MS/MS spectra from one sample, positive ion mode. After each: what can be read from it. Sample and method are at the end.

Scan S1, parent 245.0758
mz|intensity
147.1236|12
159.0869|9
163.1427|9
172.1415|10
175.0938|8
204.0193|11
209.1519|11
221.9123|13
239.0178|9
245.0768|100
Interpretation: Ion formula probably C12H14NaO4+. A better scan would help confirm this. RT = 4.7 min

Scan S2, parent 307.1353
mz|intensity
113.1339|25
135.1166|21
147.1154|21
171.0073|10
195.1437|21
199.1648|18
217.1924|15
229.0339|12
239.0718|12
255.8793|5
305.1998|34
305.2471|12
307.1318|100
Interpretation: Neutral losses: C5H8 to 239.0718. By mass alone: 135.1166 C10H15+. No formula scored well. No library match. RT = 6.8 min

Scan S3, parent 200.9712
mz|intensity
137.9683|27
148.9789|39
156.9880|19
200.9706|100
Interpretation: Ion formula probably C9H3ClNaO2+. RT = 8.1 min

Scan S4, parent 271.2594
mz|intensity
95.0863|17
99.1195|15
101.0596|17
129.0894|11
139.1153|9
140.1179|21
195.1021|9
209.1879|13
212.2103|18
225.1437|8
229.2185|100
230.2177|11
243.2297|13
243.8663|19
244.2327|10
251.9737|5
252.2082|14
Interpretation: Neutral losses: C2H4 to 243.2297. No formula scored well. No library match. RT = 1.2 min

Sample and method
Species: Homo sapiens
Instrument: maXis
Preparation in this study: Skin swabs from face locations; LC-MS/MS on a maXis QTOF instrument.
Sample metadata: treatment: Colgate facial cleanser; material: facial skin swab; time: day 14, 88 hours after use
Data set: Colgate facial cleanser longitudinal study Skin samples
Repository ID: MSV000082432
